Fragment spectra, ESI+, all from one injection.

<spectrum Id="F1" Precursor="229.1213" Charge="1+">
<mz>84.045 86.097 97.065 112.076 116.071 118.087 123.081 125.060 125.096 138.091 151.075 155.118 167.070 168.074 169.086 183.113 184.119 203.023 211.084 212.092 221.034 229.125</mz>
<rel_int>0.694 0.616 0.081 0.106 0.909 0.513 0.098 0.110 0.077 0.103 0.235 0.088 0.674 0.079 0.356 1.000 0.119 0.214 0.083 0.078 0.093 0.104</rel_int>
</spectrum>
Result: Precursor loses C6H6 to 151.075. Small ions: 125.060 C7H9O2+, 97.065 C6H9O+, 86.097 C5H12N+. No formula scored well. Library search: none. Observed at 0.9 min.

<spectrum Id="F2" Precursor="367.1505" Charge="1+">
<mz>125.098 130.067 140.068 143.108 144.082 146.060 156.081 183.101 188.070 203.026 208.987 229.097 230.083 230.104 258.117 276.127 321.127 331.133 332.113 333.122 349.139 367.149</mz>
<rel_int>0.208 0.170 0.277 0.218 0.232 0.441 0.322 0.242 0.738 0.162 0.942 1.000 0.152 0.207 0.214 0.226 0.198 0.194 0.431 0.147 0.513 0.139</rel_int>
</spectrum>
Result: C17H23N2O7+; most likely C17H22N2O7 as [M+H]+. No structure assigned. Observed at 1.0 min.
Candidates for C17H22N2O7 [M+H]+, with the chance of each: 1-beta-D-Glucopyranosyl-L-tryptophan, NC(Cc1cn(C2OC(CO)C(O)C(O)C2O)c2ccccc12)C(=O)O 16%; other 84%
Peak assignments: m/z 146.060 C9H8NO+; m/z 156.081 C11H10N+; m/z 183.101 C10H15O3+; m/z 188.070 C11H10NO2+; m/z 229.097 C13H13N2O2+; m/z 230.083 C16H10N2+•; m/z 332.113 C17H18NO6+ loss of H2O + NH3; m/z 333.122 C17H19NO6+•; m/z 349.139 C17H21N2O6+ loss of H2O; m/z 367.149 C17H23N2O7+ (precursor)

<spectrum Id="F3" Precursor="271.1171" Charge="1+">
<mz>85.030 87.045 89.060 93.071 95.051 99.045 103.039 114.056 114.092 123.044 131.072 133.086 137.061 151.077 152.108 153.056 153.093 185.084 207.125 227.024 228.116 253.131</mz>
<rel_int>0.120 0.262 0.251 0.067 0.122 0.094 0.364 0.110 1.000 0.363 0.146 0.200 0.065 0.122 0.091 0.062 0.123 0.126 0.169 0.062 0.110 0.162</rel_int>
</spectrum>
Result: Small ions: 152.108 C9H14NO+, 137.061 C8H9O2+, 123.044 C7H7O2+, 114.092 C6H12NO+, 103.039 C4H7O3+, 99.045 C5H7O2+, 89.060 C4H9O2+. No formula scored well. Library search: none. Observed at 1.1 min.

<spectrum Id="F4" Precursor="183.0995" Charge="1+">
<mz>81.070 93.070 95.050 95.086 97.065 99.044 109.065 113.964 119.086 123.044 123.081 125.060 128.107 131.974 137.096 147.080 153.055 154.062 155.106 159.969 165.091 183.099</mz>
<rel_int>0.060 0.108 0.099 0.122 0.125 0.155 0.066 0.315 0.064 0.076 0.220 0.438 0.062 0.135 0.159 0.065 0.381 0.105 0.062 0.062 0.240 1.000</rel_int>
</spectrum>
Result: Ion formula C6H11N6O+; adduct and structure open. Observed at 1.1 min.

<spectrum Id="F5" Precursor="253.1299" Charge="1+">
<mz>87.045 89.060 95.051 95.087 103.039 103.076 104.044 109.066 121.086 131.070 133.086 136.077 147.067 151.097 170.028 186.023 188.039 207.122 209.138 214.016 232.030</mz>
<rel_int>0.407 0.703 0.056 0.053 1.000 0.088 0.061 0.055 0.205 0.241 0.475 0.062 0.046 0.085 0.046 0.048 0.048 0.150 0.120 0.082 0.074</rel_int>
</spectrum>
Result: Small ions: 121.086 C5H13O3+, 103.076 C5H11O2+, 103.039 C4H7O3+, 89.060 C4H9O2+, 87.045 C4H7O2+. Ranked ion formulas (unconfirmed): C11H17N4O3+, score 0.34. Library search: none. Observed at 1.1 min.

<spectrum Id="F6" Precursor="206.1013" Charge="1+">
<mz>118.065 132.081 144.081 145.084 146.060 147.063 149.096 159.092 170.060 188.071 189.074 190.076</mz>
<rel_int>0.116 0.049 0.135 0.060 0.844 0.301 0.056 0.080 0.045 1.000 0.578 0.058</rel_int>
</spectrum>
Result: Likely Tryptophan, NC(Cc1c[nH]c2ccccc12)C(=O)O (C11H12N2O2, [M+H]+). Class: Indoles and derivatives. The selected precursor is its M+1 isotope peak. Observed at 1.2 min.

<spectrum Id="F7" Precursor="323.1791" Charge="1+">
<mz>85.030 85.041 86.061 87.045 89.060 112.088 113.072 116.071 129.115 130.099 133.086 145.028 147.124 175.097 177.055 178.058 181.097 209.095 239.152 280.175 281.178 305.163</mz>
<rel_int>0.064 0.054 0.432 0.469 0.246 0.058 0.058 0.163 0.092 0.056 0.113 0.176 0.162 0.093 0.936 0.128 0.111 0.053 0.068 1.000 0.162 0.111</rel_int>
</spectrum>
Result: Small ions: 147.124 C5H15N4O+, 116.071 C5H10NO2+, 89.060 C4H9O2+, 87.045 C4H7O2+, 86.061 C4H8NO+. No formula scored well. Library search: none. Observed at 1.3 min.

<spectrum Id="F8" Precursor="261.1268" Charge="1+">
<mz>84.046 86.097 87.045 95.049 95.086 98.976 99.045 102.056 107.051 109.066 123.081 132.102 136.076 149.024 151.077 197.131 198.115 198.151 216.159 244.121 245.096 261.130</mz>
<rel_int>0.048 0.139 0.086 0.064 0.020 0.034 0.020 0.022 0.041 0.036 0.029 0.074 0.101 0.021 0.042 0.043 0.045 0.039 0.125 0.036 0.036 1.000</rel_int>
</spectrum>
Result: Small ions: 123.081 C8H11O+, 95.086 C7H11+, 95.049 C6H7O+, 87.045 C4H7O2+, 86.097 C5H12N+. No formula scored well. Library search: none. Observed at 1.3 min.

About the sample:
Source given for the study: environmental samples
MS platform: Q-Exactive
Preparation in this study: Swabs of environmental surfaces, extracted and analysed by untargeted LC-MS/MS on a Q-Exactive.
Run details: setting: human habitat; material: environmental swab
Data set: MS Human Habitat Group 2
